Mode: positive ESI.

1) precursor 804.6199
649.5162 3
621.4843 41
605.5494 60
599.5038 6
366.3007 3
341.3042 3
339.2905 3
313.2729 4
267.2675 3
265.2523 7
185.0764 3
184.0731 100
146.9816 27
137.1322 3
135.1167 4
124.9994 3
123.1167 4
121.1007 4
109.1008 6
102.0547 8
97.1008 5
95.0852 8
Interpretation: By mass alone: 109.1008 C8H13+, 102.0547 C4H8NO2+, 97.1008 C7H13+, 95.0852 C7H11+. Formula: undetermined. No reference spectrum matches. Retention time: 54.5 min.

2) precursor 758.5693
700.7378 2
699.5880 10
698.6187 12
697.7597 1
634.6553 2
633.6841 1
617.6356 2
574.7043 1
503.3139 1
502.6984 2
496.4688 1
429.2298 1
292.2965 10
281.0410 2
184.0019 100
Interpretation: Likely formula C42H80NO8P ([M+H]+, ion C42H81NO8P+). This scan alone may not settle the call. (p = 0.84). Retention time: 56.1 min.

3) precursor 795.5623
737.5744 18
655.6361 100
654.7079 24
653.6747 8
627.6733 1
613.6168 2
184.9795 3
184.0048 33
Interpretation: Best ion formula, uncertain: C44H80N2O8P+. Much of the strong signal is not assigned to this ion. Retention time: 57.2 min.

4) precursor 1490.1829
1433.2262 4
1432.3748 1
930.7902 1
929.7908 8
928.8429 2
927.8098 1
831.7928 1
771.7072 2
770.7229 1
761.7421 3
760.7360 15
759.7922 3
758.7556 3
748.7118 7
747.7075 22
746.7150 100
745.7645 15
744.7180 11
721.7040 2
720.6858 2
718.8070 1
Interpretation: Best ion formula, uncertain: C82H168N2NaO14P2+. This ion alone may not settle the call. Much of the strong signal is not assigned to this ion. Retention time: 58.1 min.

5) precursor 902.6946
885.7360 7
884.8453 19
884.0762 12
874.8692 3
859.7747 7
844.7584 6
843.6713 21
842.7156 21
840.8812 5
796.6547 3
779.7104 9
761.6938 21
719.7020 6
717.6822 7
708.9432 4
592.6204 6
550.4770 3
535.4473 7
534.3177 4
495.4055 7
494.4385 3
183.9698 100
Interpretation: Best ion formula, uncertain: C52H98NNaO7P+. This ion alone may not settle the call. Retention time: 64.6 min.

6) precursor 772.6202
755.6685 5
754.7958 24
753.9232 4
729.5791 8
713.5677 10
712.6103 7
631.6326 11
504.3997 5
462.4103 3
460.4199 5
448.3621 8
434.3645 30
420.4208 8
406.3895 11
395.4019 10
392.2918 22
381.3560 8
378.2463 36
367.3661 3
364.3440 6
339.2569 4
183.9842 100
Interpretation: Best ion formula, uncertain: C44H87NO7P+. Retention time: 65.0 min.

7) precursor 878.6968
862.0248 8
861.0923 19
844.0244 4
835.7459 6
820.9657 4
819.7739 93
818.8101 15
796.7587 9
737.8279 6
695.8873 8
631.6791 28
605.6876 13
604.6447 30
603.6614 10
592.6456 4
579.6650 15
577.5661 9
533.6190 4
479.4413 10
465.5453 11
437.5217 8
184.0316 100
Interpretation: Best ion formula, uncertain: C52H97NO7P+. Retention time: 67.9 min.

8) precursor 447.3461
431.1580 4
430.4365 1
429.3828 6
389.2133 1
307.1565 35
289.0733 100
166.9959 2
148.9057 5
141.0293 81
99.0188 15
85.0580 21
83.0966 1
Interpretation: By mass alone: 141.0293 C5H5N2O3+, 99.0188 C3H3N2O2+. Formula: undetermined. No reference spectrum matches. Retention time: 82.8 min.

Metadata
Species: Homo sapiens
Instrument: LTQ Orbitrap Velos
Study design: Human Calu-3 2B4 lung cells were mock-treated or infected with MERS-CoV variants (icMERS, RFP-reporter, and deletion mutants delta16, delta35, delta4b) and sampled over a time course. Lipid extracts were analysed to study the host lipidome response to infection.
Method: lipidomics, positive mode
Treatment: MERS-CoV expressing RFP infection
Time: 7 hours
Material: Calu-3 2B4 cells
Study: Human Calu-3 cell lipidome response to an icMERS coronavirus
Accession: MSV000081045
